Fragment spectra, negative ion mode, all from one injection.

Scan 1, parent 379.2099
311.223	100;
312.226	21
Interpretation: Ion formula C19H32NaO6-; adduct and structure open. Another ion of the same compound would help confirm this. Confidence 0.93.
Peak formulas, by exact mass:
  311.223 C18H31O4- (CHNaO2 lost)

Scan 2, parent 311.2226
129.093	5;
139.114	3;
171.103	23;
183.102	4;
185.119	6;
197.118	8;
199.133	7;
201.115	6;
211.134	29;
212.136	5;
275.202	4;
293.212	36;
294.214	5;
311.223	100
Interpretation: Likely formula C18H32O4 ([M-H]-, ion C18H31O4-). Confidence 0.93. Energy setting: 50.
Peak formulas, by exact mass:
  129.093 C7H13O2-
  139.114 C9H15O-
  171.103 C9H15O3-
  183.102 C10H15O3-
  185.119 C10H17O3-
  197.118 C11H17O3-
  199.133 C11H19O3-
  211.134 C12H19O3-
  275.202 C18H27O2- (2 H2O lost)
  293.212 C18H29O3- (H2O lost)
  311.223 C18H31O4- precursor
Possible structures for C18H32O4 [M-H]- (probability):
  CCCCCC1OC1CC1OC1CCCCCCCC(=O)O (18%)
  none of these (82%)

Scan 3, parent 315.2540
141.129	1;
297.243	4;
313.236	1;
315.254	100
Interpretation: [M-H]- of C18H36O4; a weak lead is 11,18-dihydroxyoctadecanoic acid, O=C(O)CCCCCCCCCC(O)CCCCCCCO or something close to it. Likely class: Fatty Acyls. Confidence 0.51. Energy setting: 50.
Peak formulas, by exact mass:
  141.129 C9H17O-
  297.243 C18H33O3- (H2O lost)
  315.254 C18H35O4- precursor
Possible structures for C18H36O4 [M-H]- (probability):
  11,18-dihydroxyoctadecanoic acid, O=C(O)CCCCCCCCCC(O)CCCCCCCO (10%)
  9,18-dihydroxyoctadecanoic acid, O=C(O)CCCCCCCC(O)CCCCCCCCCO (10%)
  10,18-dihydroxyoctadecanoic acid, O=C(O)CCCCCCCCC(O)CCCCCCCCO (8%)
  9,10-Dihydroxystearic acid, CCCCCCCCC(O)C(O)CCCCCCCC(=O)O (6%)
  12,18-dihydroxyoctadecanoate, O=C(O)CCCCCCCCCCC(O)CCCCCCO (5%)
  none of these (61%)

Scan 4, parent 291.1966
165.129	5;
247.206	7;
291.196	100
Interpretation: Best ion formula, uncertain: C18H27O3-. May be an in-source fragment. Confidence 0.87. Energy setting: 50.
Peak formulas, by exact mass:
  165.129 C11H17O-
  247.206 C17H27O- (CO2 lost)
  291.196 C18H27O3- precursor

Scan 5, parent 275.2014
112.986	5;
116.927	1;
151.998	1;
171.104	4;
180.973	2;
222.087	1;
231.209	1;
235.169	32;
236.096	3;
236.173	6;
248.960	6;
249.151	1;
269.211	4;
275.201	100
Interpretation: Best ion formula, uncertain: C18H27O2-. May be an in-source fragment. Confidence 0.79.
Peak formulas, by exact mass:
  235.169 C15H23O2- (C3H4 lost)
  275.201 C18H27O2- precursor

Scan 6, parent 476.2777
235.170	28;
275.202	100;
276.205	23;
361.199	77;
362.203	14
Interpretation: Likely formula C23H44NO7P ([M-H]-, ion C23H43NO7P-). This scan alone may not settle the call. Confidence 0.93.
Peak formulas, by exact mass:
  235.170 C15H23O2-
  275.202 C18H27O2-

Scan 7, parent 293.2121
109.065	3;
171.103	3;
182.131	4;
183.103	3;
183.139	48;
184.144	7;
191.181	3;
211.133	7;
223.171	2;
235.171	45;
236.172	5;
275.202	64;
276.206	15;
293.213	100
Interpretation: A weak lead: FA 18:3;O, C18H30O3, [M-H]-. Confidence 0.59. Energy setting: 50.
Peak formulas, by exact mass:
  171.103 C9H15O3-
  183.103 C10H15O3-
  183.139 C11H19O2-
  235.171 C15H23O2- (C3H6O lost)
  275.202 C18H27O2- (H2O lost)
  293.213 C18H29O3- precursor

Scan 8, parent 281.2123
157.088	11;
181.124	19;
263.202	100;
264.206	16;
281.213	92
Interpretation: Likely the lipid FA 17:2;O (C17H30O3, [M-H]-). Confidence 0.81. Energy setting: 50.
Peak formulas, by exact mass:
  181.124 C11H17O2-
  263.202 C17H27O2- (H2O lost)
  281.213 C17H29O3- precursor
